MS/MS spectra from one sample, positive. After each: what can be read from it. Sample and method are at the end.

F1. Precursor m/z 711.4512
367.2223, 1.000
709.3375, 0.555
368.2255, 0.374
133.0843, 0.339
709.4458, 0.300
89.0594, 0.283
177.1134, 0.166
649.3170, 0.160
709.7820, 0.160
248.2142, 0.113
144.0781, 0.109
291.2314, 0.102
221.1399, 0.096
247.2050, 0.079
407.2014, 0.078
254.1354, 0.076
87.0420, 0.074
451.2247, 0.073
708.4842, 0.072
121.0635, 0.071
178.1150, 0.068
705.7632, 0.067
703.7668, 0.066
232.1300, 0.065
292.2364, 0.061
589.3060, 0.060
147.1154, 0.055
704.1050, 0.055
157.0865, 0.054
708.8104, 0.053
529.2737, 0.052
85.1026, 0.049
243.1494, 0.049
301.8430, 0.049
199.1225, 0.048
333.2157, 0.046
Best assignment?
Small ions: 157.0865 C8H13O3+, 89.0594 C4H9O2+. Commonly read as 89.0594 (polyethylene glycol unit), though other structures fit. Formula: undetermined. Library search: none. Retention 6.1 min.

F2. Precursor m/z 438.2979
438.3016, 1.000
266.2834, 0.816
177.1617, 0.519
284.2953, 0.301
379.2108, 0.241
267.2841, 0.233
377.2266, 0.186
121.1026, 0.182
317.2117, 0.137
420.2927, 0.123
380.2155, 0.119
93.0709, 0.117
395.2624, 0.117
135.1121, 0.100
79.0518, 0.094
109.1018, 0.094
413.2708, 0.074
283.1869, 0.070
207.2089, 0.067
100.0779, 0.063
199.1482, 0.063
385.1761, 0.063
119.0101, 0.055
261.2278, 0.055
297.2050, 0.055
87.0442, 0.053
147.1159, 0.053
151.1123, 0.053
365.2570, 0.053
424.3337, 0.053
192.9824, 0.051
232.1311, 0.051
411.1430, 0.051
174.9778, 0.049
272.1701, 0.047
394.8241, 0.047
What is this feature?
Small ions: 151.1123 C10H15O+, 147.1159 C11H15+, 135.1121 C5H15N2O2+, 109.1018 C8H13+, 87.0442 C4H7O2+. Formula: undetermined. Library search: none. Retention 6.0 min.

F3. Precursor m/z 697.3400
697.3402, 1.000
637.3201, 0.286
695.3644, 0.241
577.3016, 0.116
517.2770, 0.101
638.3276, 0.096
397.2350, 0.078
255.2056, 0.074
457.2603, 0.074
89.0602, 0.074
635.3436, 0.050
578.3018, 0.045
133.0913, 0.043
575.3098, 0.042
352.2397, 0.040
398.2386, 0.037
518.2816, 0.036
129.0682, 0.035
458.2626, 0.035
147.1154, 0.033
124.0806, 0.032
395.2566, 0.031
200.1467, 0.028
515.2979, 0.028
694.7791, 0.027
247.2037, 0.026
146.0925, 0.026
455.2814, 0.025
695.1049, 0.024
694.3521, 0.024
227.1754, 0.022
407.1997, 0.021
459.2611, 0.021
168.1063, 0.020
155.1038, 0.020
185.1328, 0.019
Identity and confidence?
Tentative composition C33H54NaO14+. This scan alone may not settle the call. Confidence 0.76. Retention 6.1 min.
Assigned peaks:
  m/z 697.3402 C33H54NaO14+ (precursor)
  m/z 578.3018 C29H47NaO10+•
  m/z 577.3016 C31H45O10+
  m/z 517.2770 C27H42NaO8+
  m/z 455.2814 C21H43O10+
  m/z 397.2350 C23H34NaO4+
  m/z 395.2566 C24H36NaO3+
  m/z 352.2397 C24H32O2+•
  m/z 185.1328 C14H17+
  m/z 155.1038 C7H16NaO2+
  m/z 89.0602 C4H9O2+

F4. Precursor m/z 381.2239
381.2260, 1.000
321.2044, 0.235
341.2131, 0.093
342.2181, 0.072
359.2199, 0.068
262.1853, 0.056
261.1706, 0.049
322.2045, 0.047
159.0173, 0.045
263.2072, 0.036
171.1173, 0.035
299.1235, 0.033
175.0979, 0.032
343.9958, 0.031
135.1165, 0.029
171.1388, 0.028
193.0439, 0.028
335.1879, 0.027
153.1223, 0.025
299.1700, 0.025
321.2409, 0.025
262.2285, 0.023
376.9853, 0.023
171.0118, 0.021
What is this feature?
Tentative composition C19H34NaO6+. This scan alone may not settle the call. Retention 6.1 min.

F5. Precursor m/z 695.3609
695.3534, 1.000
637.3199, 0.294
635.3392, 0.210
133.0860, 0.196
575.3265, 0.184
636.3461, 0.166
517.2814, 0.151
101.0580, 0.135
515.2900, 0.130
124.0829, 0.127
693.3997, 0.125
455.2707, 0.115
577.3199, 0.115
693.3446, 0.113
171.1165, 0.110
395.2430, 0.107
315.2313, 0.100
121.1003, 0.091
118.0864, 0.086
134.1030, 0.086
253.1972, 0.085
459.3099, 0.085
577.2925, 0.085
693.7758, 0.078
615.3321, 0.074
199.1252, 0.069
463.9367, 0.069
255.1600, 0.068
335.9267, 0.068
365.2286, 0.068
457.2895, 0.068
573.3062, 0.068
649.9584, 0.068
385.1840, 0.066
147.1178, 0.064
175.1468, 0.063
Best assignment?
Mass differences fit C2H4O2 to 635.3392. Small ions: 171.1165 C13H15+, 121.1003 C9H13+, 118.0864 C5H12NO2+. Formula: undetermined. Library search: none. Retention 6.0 min.

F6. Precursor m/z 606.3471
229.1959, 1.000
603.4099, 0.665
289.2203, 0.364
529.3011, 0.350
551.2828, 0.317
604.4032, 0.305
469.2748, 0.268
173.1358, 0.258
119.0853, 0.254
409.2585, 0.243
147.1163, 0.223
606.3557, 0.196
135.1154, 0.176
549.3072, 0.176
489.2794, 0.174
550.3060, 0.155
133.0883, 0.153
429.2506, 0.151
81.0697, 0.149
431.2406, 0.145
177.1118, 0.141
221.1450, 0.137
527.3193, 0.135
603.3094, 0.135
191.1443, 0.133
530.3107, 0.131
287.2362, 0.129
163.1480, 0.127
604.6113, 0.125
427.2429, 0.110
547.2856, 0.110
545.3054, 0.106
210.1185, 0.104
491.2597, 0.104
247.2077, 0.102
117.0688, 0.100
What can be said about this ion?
Tentative composition C29H52NO12+. This scan alone may not settle the call. Retention 5.9 min.

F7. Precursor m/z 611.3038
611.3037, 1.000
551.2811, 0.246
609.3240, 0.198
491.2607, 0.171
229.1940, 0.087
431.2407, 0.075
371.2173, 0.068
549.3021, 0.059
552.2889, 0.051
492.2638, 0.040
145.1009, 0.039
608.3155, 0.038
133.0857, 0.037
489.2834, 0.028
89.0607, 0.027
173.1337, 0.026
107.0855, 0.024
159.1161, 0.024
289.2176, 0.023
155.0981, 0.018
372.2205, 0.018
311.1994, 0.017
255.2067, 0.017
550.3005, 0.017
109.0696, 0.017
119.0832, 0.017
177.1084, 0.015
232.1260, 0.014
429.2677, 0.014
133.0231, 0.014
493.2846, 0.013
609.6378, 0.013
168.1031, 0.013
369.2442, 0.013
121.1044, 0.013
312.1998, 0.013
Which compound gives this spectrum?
Tentative composition C29H48NaO12+. This scan alone may not settle the call. Confidence 0.82. Retention 6.0 min.
Assigned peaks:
  m/z 611.3037 C29H48NaO12+ (precursor)
  m/z 551.2811 C27H44NaO10+ (C2H4O2 lost)
  m/z 549.3021 C28H46NaO9+ (CH2O3 lost)
  m/z 431.2407 C23H36NaO6+
  m/z 429.2677 C19H41O10+
  m/z 371.2173 C21H32NaO4+
  m/z 229.1940 C17H25+
  m/z 159.1161 C12H15+
  m/z 145.1009 C11H13+
  m/z 107.0855 C8H11+

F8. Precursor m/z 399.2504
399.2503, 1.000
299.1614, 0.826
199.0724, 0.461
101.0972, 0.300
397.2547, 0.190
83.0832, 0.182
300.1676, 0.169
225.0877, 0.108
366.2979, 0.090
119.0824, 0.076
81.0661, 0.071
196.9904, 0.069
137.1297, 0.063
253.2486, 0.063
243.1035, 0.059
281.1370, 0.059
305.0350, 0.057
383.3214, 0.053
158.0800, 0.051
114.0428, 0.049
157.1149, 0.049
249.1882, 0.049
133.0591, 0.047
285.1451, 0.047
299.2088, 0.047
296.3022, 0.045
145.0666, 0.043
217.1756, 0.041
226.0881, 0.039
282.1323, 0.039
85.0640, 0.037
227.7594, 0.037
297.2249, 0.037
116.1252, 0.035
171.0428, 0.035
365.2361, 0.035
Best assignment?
[M+H]+ of C18H39O7P; best candidate, uncertain: Tri(butoxyethyl)phosphate, CCCCOCCOP(=O)(OCCOCCCC)OCCOCCCC. Confidence 0.57. Retention 6.1 min.
Assigned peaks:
  m/z 399.2503 C18H40O7P+ (precursor)
  m/z 299.1614 C12H28O6P+
  m/z 285.1451 C11H26O6P+
  m/z 225.0877 C8H18O5P+
  m/z 199.0724 C6H16O5P+
  m/z 85.0640 C5H9O+
Possible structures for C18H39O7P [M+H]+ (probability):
  0.68 Tri(butoxyethyl)phosphate, CCCCOCCOP(=O)(OCCOCCCC)OCCOCCCC
  0.08 tris[1-(2-methylpropoxy)ethyl] phosphate, CC(C)COC(C)OP(=O)(OC(C)OCC(C)C)OC(C)OCC(C)C
  0.24 not listed

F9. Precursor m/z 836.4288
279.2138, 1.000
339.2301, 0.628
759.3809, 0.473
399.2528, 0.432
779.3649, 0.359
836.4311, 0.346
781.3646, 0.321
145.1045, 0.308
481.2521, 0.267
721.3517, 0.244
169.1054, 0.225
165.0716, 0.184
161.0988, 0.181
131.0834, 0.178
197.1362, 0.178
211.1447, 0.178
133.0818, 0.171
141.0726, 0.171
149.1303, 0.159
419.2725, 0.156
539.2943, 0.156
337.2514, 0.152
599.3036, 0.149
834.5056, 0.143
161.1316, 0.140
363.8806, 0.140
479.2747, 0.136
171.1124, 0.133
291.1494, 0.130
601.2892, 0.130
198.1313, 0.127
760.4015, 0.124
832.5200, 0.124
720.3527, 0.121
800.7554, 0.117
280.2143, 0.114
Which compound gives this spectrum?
Tentative composition C39H66NO18+. This scan alone may not settle the call. Retention 6.0 min.

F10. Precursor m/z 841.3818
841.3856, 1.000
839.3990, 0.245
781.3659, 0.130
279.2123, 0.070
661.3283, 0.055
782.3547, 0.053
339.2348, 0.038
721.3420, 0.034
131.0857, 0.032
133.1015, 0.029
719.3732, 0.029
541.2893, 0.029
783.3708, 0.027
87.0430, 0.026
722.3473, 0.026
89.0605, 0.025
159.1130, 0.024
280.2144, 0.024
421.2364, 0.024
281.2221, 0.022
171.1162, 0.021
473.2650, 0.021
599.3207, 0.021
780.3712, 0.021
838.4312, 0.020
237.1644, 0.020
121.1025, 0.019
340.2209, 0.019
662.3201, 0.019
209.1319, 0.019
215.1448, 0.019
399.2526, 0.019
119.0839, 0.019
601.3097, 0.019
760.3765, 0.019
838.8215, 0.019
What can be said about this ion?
Tentative composition C39H62NaO18+. Another ion of the same compound would help confirm this. Retention 6.0 min.

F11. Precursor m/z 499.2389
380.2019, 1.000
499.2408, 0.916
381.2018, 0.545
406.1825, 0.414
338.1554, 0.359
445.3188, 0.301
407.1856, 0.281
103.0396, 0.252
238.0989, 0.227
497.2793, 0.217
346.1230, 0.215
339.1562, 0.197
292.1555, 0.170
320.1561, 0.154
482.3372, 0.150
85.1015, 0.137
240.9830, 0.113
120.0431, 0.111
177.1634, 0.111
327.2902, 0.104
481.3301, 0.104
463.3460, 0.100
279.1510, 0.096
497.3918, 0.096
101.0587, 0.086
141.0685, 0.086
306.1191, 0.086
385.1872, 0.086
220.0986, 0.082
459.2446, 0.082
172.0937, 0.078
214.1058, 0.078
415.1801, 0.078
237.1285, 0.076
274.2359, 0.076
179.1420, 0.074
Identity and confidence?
Tentative composition C31H32FN2O3+. Confidence 0.67. Retention 5.9 min.
Assigned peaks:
  m/z 499.2408 C31H32FN2O3+ (precursor)
  m/z 407.1856 C28H25NO2+•
  m/z 406.1825 C25H25FNO3+ (C6H7N lost)
  m/z 381.2018 C28H26F+
  m/z 346.1230 C22H17FNO2+
  m/z 292.1555 C19H20N2O+•
  m/z 279.1510 C15H20FN2O2+
  m/z 237.1285 C14H18FO2+
  m/z 179.1420 C12H19O+
  m/z 177.1634 C13H21+
  m/z 103.0396 C4H7O3+
  m/z 101.0587 C5H9O2+
  m/z 85.1015 C6H13+
Possible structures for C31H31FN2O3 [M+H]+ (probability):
  0.14 CC(C)c1c(C(=O)Nc2ccccc2)c(-c2ccccc2)c(-c2ccc(F)cc2)n1CCCCC(=O)O
  0.14 CC(C)c1c(C(=O)Nc2ccccc2)c(-c2ccccc2)c(-c2ccc(F)cc2)n1CCC1OCCO1
  0.04 CCOC(=O)CCn1c(-c2ccc(F)cc2)c(-c2ccccc2)c(C(=O)Nc2ccccc2)c1C(C)C
  0.68 not listed

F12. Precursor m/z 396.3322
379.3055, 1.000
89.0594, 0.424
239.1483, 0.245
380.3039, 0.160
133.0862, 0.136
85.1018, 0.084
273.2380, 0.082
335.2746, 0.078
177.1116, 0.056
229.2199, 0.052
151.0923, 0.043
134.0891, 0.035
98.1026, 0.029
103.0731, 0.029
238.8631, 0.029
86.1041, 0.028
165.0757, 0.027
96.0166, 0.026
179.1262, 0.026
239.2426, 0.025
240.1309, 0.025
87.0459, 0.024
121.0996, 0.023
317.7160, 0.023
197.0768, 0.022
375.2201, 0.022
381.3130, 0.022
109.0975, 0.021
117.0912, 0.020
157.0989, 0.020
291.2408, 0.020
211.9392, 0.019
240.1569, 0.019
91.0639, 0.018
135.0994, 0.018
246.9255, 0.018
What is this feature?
Tentatively 2-[2-[2-[2-(2-decoxyethoxy)ethoxy]ethoxy]ethoxy]ethanol, CCCCCCCCCCOCCOCCOCCOCCOCCO or a related isomer (C20H42O6, [M+NH4]+). Confidence 0.50. Retention 5.9 min.
Assigned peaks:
  m/z 379.3055 C20H43O6+ (NH3 lost)
  m/z 239.1483 C10H23O6+
  m/z 89.0594 C4H9O2+
  m/z 85.1018 C6H13+
Possible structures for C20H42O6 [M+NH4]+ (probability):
  0.35 2-[2-[2-[2-(2-decoxyethoxy)ethoxy]ethoxy]ethoxy]ethanol, CCCCCCCCCCOCCOCCOCCOCCOCCO
  0.11 CC(C)CCCCCCCOCCOCCOCCOCCOCCO
  0.05 CCCCCCC(C)CCOCCOCCOCCOCCOCCO
  0.05 CCCCC(C)CCCCOCCOCCOCCOCCOCCO
  0.05 CCCCCCCC(C)COCCOCCOCCOCCOCCO
  0.39 not listed

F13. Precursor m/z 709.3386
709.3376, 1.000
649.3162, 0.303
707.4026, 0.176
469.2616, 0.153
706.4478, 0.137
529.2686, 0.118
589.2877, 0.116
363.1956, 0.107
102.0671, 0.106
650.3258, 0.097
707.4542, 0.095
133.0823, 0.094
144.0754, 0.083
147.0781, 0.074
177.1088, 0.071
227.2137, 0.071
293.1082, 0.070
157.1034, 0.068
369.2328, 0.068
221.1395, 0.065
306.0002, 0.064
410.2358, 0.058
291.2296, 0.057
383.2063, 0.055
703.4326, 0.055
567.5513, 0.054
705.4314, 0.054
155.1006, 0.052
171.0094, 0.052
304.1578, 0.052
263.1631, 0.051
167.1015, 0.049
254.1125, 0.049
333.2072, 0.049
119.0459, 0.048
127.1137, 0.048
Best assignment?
Tentative composition C44H45N4O5+. Retention 6.0 min.

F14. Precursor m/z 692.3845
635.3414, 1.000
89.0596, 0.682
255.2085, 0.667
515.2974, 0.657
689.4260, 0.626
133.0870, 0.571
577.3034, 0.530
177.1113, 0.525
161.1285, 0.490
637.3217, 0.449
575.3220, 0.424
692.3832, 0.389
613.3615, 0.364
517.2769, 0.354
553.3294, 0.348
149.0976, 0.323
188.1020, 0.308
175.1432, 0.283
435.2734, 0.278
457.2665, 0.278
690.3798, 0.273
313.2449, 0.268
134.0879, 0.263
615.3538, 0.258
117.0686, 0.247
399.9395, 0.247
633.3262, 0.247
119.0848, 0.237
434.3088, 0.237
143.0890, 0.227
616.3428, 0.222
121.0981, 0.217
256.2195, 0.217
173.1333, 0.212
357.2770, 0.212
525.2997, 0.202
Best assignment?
Tentative composition C33H58NO14+. This scan alone may not settle the call. Retention 6.0 min.

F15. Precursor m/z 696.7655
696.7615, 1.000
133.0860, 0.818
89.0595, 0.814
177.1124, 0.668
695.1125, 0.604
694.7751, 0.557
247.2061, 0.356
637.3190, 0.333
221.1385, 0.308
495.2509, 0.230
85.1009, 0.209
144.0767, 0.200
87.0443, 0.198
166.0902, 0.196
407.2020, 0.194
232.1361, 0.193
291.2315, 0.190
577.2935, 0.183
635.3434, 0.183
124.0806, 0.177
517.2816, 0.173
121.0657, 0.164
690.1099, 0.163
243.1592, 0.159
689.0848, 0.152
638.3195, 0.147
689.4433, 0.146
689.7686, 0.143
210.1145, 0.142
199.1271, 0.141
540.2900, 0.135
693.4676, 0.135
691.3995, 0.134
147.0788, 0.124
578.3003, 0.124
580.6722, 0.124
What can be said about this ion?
Small ions: 89.0595 C4H9O2+, 87.0443 C4H7O2+, 85.1009 C6H13+. Commonly read as 89.0595 (polyethylene glycol unit), though other structures fit. Formula: undetermined. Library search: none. Retention 6.1 min.

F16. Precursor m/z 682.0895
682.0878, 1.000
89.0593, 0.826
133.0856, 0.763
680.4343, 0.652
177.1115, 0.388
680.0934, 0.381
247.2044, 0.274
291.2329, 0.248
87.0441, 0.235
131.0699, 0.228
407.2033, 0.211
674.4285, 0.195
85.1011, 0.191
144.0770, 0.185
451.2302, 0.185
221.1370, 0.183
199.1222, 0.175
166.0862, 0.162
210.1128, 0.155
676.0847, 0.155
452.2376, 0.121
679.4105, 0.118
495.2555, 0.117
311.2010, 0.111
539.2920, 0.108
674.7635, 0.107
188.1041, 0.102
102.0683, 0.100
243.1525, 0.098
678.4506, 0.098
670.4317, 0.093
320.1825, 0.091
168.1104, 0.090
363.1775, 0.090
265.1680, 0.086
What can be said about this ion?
Small ions: 89.0593 C4H9O2+, 87.0441 C4H7O2+, 85.1011 C6H13+. Commonly read as 89.0593 (polyethylene glycol unit), though other structures fit. Formula: undetermined. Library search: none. Retention 6.1 min.

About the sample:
Species: Homo sapiens
Acquired on: maXis impact HD
Study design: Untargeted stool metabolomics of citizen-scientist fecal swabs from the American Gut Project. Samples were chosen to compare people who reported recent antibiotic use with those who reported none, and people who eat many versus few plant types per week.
Extract: 90% ethanol-water
Material: stool (fecal swab)
Method: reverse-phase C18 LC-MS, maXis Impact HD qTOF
Dataset: American Gut Phase 1 - Metabolomics
